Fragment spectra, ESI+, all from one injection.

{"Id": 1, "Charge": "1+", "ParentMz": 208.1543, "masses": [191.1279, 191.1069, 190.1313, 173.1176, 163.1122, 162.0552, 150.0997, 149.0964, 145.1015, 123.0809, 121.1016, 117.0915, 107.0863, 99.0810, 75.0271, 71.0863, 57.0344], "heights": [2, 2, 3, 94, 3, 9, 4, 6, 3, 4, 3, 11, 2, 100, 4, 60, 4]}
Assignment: Tentatively [(2R)-2,3-dihydroxypropyl] hexanoate, CCCCCC(=O)OCC(O)CO (C9H18O4, [M+NH4]+). Class: Glycerolipids. (p = 0.53). Elutes at 694 s.
Annotated peaks: m/z 71.0863 C5H11+; m/z 99.0810 C6H11O+; m/z 117.0915 C6H13O2+; m/z 173.1176 C9H17O3+
Chance of each structure for C9H18O4 [M+NH4]+: 0.53 [(2R)-2,3-dihydroxypropyl] hexanoate, CCCCCC(=O)OCC(O)CO; 0.47 none of these

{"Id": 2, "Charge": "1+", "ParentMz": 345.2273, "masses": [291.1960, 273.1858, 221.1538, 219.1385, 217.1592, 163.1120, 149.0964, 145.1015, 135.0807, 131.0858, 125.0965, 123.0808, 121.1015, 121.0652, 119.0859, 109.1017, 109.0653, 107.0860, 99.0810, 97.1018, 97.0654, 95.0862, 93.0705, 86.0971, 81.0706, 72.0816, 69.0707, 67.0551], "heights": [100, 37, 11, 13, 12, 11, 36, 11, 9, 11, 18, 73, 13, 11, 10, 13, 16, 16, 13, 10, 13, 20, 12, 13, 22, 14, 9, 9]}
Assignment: Losses from the precursor: 3 H2O to 291.1960. Small ions: 145.1015 C11H13+, 131.0858 C10H11+, 121.1015 C9H13+, 119.0859 C9H11+, 109.1017 C8H13+, 109.0653 C7H9O+, 107.0860 C8H11+, 99.0810 C6H11O+, 97.1018 C7H13+, 97.0654 C6H9O+, 95.0862 C7H11+, 93.0705 C7H9+, 86.0971 C5H12N+, 81.0706 C6H9+, 72.0816 C4H10N+, 69.0707 C5H9+, 67.0551 C5H7+. Elutes at 696 s.

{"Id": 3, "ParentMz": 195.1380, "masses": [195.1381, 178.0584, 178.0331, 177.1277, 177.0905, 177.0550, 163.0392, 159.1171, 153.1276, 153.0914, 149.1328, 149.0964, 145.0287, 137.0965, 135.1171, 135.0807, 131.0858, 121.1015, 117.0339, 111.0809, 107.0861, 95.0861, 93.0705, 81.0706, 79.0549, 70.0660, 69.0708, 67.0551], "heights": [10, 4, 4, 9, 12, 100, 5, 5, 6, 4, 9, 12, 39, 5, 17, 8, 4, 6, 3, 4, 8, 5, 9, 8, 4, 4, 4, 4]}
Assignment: Composition C12H19O2+; not identified further. Much of the strong signal is not assigned to this ion. Elutes at 696 s.

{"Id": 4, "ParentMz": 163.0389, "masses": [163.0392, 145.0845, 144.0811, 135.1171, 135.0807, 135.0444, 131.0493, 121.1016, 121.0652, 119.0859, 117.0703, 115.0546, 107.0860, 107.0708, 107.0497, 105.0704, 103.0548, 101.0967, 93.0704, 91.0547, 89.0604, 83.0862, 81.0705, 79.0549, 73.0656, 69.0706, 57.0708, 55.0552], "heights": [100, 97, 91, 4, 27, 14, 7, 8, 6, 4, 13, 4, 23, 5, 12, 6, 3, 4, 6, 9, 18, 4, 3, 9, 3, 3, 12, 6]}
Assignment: Ion formula probably C9H7O3+. This scan alone may not settle the call. Much of the strong signal is not assigned to this ion. Elutes at 696 s.

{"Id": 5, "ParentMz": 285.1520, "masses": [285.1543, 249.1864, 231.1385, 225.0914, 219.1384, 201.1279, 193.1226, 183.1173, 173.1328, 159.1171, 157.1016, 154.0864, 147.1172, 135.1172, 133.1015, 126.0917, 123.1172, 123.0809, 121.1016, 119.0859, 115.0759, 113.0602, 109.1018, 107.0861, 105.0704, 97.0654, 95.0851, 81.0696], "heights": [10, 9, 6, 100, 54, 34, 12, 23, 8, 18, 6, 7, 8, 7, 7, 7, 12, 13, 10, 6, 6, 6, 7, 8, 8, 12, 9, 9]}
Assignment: Ion C15H25O3S+, likely [M+H]+ of C15H24O3S; structure open. (p = 0.70). Elutes at 697 s.
Annotated peaks: m/z 81.0696 C6H9+; m/z 95.0851 C7H11+; m/z 97.0654 C6H9O+; m/z 105.0704 C8H9+; m/z 107.0861 C8H11+; m/z 109.1018 C8H13+; m/z 113.0602 C6H9O2+; m/z 115.0759 C6H11O2+; m/z 119.0859 C9H11+; m/z 121.1016 C9H13+; m/z 123.0809 C8H11O+; m/z 123.1172 C9H15+; m/z 133.1015 C10H13+; m/z 135.1172 C10H15+; m/z 147.1172 C11H15+; m/z 157.1016 C12H13+; m/z 159.1171 C12H15+; m/z 173.1328 C13H17+; m/z 183.1173 C14H15+; m/z 193.1226 C12H17O2+; m/z 201.1279 C14H17O+; m/z 219.1384 C14H19O2+; m/z 231.1385 C15H19O2+; m/z 285.1543 C15H25O3S+ (precursor)
Chance of each structure for C15H24O3S [M+H]+: 0.19 CSCC1C2CCC(O2)C1CC=CCCCC(=O)O; 0.81 none of these

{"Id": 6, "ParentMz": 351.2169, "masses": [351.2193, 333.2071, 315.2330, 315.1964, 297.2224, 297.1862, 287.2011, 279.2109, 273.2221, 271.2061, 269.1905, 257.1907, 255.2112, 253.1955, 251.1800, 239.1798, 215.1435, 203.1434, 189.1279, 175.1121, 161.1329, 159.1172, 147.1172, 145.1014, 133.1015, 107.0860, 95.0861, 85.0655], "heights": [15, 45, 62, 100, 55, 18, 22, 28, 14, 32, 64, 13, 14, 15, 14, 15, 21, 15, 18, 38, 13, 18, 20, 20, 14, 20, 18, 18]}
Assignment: Ion C20H31O5+, likely [M+H]+ of C20H30O5; structure open. (p = 0.79). Elutes at 698 s.
Annotated peaks: m/z 85.0655 C5H9O+; m/z 95.0861 C7H11+; m/z 107.0860 C8H11+; m/z 133.1015 C10H13+; m/z 145.1014 C11H13+; m/z 147.1172 C11H15+; m/z 159.1172 C12H15+; m/z 161.1329 C12H17+; m/z 175.1121 C12H15O+; m/z 189.1279 C13H17O+; m/z 203.1434 C14H19O+; m/z 215.1435 C15H19O+; m/z 239.1798 C18H23+; m/z 251.1800 C19H23+; m/z 253.1955 C19H25+; m/z 255.2112 C19H27+; m/z 257.1907 C18H25O+; m/z 269.1905 C19H25O+; m/z 271.2061 C19H27O+; m/z 273.2221 C19H29O+; m/z 287.2011 C19H27O2+; m/z 297.1862 C20H25O2+; m/z 315.1964 C20H27O3+; m/z 333.2071 C20H29O4+; m/z 351.2193 C20H31O5+ (precursor)

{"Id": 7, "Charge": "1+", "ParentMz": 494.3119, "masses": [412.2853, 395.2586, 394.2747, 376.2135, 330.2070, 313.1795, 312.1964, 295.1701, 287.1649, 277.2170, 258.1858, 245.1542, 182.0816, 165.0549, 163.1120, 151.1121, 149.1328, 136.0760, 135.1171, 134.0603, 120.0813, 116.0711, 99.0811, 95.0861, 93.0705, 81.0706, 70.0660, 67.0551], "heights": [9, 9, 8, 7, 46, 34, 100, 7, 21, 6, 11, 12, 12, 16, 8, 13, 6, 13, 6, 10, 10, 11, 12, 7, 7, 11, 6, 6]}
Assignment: Ion C27H44NO7+, likely [M+H]+ of C27H43NO7; structure open. (p = 0.71). Elutes at 699 s.
Annotated peaks: m/z 67.0551 C5H7+; m/z 70.0660 C4H8N+; m/z 81.0706 C6H9+; m/z 93.0705 C7H9+; m/z 95.0861 C7H11+; m/z 99.0811 C6H11O+; m/z 116.0711 C5H10NO2+; m/z 120.0813 C8H10N+; m/z 134.0603 C8H8NO+; m/z 135.1171 C10H15+; m/z 136.0760 C8H10NO+; m/z 149.1328 C11H17+; m/z 151.1121 C10H15O+; m/z 163.1120 C11H15O+; m/z 165.0549 C9H9O3+; m/z 182.0816 C9H12NO3+; m/z 245.1542 C16H21O2+; m/z 258.1858 C17H24NO+; m/z 277.2170 C18H29O2+; m/z 287.1649 C18H23O3+; m/z 330.2070 C20H28NO3+; m/z 376.2135 C21H30NO5+; m/z 394.2747 C26H36NO2+; m/z 395.2586 C26H35O3+; m/z 412.2853 C26H38NO3+

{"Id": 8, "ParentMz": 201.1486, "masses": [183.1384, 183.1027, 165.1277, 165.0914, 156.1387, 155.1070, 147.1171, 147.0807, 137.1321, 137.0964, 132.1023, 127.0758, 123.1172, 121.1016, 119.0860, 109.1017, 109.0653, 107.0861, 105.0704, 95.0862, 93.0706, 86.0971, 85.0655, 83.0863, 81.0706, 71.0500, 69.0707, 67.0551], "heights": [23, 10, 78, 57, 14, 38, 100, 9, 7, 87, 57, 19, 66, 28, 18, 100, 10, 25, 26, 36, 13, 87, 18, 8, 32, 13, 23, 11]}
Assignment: Losses from the precursor: H2O to 183.1384, 2 H2O to 165.1277, C2H6O to 155.1070, 3 H2O to 147.1171. Small ions: 123.1172 C9H15+, 109.1017 C8H13+, 95.0862 C7H11+, 85.0655 C5H9O+, 83.0863 C6H11+, 81.0706 C6H9+, 71.0500 C4H7O+, 69.0707 C5H9+, 67.0551 C5H7+. Elutes at 699 s.

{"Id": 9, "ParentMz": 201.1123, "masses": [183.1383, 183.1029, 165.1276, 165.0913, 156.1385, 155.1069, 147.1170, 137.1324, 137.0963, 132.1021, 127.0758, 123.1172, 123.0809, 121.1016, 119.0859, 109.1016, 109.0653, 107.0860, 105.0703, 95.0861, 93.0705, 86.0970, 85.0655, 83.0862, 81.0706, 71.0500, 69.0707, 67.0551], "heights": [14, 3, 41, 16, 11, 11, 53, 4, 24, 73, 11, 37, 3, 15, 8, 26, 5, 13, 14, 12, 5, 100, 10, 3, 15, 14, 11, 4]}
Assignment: Losses from the precursor: 2 H2O to 165.0913, CH2O2 to 155.1069, CH2O2 + H2O to 137.0963, C5H8O4 to 69.0707. Small ions: 147.1170 C11H15+, 123.1172 C9H15+, 121.1016 C9H13+, 109.1016 C8H13+, 109.0653 C7H9O+, 107.0860 C8H11+, 95.0861 C7H11+, 93.0705 C7H9+, 85.0655 C5H9O+, 81.0706 C6H9+, 71.0500 C4H7O+, 69.0707 C5H9+. Elutes at 700 s.

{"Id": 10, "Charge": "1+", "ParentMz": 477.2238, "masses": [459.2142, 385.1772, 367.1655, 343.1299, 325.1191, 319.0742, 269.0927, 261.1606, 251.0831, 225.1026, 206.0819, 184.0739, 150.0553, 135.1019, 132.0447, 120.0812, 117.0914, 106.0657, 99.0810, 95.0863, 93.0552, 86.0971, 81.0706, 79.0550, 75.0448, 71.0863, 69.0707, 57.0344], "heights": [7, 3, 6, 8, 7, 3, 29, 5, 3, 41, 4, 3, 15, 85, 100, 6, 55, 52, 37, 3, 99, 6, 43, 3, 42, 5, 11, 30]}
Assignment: Ion C24H33N2O8+, likely [M+H]+ of C24H32N2O8; structure open. Class: Benzene and substituted derivatives. (p = 0.73). Elutes at 700 s.
Annotated peaks: m/z 57.0344 C3H5O+; m/z 69.0707 C5H9+; m/z 71.0863 C5H11+; m/z 75.0448 C3H7O2+; m/z 81.0706 C6H9+; m/z 86.0971 C5H12N+; m/z 93.0552 C3H9O3+; m/z 99.0810 C6H11O+; m/z 106.0657 C7H8N+; m/z 117.0914 C6H13O2+; m/z 120.0812 C8H10N+; m/z 132.0447 C8H6NO+; m/z 135.1019 C6H15O3+; m/z 150.0553 C8H8NO2+; m/z 206.0819 C11H12NO3+; m/z 225.1026 C14H13N2O+; m/z 261.1606 C15H21N2O2+; m/z 269.0927 C15H13N2O3+; m/z 343.1299 C18H19N2O5+; m/z 367.1655 C21H23N2O4+; m/z 459.2142 C24H31N2O7+

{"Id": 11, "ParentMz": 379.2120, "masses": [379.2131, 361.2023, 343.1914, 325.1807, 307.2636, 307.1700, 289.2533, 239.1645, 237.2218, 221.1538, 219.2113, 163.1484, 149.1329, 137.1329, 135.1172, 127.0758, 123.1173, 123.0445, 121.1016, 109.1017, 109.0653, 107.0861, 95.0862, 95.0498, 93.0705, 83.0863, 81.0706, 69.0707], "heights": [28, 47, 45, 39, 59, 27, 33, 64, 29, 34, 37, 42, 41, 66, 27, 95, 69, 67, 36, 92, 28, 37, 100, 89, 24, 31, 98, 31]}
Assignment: Losses from the precursor: H2O to 361.2023, 2 H2O to 343.1914, 3 H2O to 325.1807. Candidate ion formulas, none certain: C21H31O6+ (91% of fragment height). Top candidate: [M+H]+ of C21H30O6. If C21H31O6+: fragments: 361.2023 C21H29O5+, 343.1914 C21H27O4+, 325.1807 C21H25O3+, 307.1700 C21H23O2+, 239.1645 C14H23O3+, 221.1538 C14H21O2+, 219.2113 C16H27+, 163.1484 C12H19+, 149.1329 C11H17+, 137.1329 C10H17+, 135.1172 C10H15+, 127.0758 C7H11O2+, 123.1173 C9H15+, 123.0445 C7H7O2+, 121.1016 C9H13+, 109.1017 C8H13+, 109.0653 C7H9O+, 107.0861 C8H11+, 95.0862 C7H11+, 95.0498 C6H7O+, 93.0705 C7H9+, 83.0863 C6H11+, 81.0706 C6H9+, 69.0707 C5H9+. Elutes at 700 s.

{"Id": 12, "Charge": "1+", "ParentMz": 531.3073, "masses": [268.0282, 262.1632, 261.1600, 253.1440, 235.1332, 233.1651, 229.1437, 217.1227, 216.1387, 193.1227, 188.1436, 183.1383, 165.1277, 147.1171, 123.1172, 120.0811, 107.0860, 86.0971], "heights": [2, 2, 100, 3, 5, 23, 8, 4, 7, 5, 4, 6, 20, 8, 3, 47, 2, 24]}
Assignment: Ion formula probably C29H43N2O7+. (p = 0.78). Elutes at 701 s.
Annotated peaks: m/z 86.0971 C5H12N+; m/z 120.0811 C8H10N+; m/z 147.1171 C11H15+; m/z 165.1277 C11H17O+; m/z 183.1383 C11H19O2+; m/z 188.1436 C13H18N+; m/z 193.1227 C12H17O2+; m/z 216.1387 C14H18NO+; m/z 229.1437 C12H21O4+; m/z 233.1651 C14H21N2O+; m/z 235.1332 C14H19O3+; m/z 261.1600 C15H21N2O2+

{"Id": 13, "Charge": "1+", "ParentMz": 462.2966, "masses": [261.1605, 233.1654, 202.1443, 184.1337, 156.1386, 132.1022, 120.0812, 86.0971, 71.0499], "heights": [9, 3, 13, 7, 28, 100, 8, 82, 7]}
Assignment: Ion C25H40N3O5+, likely [M+H]+ of C25H39N3O5; structure open. (p = 0.87). Elutes at 702 s.
Annotated peaks: m/z 71.0499 C4H7O+; m/z 86.0971 C5H12N+; m/z 120.0812 C8H10N+; m/z 132.1022 C6H14NO2+; m/z 156.1386 C9H18NO+; m/z 184.1337 C10H18NO2+; m/z 202.1443 C10H20NO3+; m/z 261.1605 C15H21N2O2+

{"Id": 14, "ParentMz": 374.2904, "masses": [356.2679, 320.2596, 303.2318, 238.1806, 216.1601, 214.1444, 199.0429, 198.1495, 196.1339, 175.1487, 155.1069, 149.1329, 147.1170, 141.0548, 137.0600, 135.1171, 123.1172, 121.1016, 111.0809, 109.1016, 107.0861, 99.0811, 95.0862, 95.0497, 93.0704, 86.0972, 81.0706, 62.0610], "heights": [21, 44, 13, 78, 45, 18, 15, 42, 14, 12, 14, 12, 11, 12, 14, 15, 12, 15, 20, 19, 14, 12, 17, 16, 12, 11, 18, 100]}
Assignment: Tentatively the lipid NAE 18:1;O3 (C20H39NO5, [M+H]+). (p = 0.51). Elutes at 702 s.
Annotated peaks: m/z 62.0610 C2H8NO+; m/z 81.0706 C6H9+; m/z 86.0972 C5H12N+; m/z 93.0704 C7H9+; m/z 95.0497 C6H7O+; m/z 95.0862 C7H11+; m/z 99.0811 C6H11O+; m/z 107.0861 C8H11+; m/z 109.1016 C8H13+; m/z 111.0809 C7H11O+; m/z 121.1016 C9H13+; m/z 123.1172 C9H15+; m/z 135.1171 C10H15+; m/z 137.0600 C8H9O2+; m/z 141.0548 C7H9O3+; m/z 147.1170 C11H15+; m/z 149.1329 C11H17+; m/z 155.1069 C9H15O2+; m/z 175.1487 C13H19+; m/z 196.1339 C11H18NO2+; m/z 198.1495 C11H20NO2+; m/z 214.1444 C11H20NO3+; m/z 216.1601 C11H22NO3+; m/z 303.2318 C20H31O2+; m/z 320.2596 C20H34NO2+

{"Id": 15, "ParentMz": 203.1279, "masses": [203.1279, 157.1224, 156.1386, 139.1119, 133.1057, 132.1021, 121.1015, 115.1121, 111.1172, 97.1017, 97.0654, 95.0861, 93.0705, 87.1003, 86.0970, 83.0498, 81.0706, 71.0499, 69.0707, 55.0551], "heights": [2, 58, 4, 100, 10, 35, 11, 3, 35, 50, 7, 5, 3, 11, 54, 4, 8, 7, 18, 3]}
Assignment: Losses from the precursor: CH2O2 to 157.1224, CH2O2 + H2O to 139.1119. Small ions: 111.1172 C8H15+, 97.1017 C7H13+, 97.0654 C6H9O+, 86.0970 C5H12N+, 81.0706 C6H9+, 71.0499 C4H7O+, 69.0707 C5H9+. Elutes at 703 s.

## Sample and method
Organism: Mus musculus
Mass spectrometer: Q-Exactive
Preparation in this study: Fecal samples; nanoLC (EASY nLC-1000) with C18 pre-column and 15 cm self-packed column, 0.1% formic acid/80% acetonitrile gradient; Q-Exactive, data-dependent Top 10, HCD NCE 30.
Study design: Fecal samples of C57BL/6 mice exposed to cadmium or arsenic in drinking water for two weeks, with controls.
Material: feces
Strain: C57BL/6
Time: 2 weeks exposure
Medium: drinking water
Method: nanoLC Q-Exactive positive DDA
Data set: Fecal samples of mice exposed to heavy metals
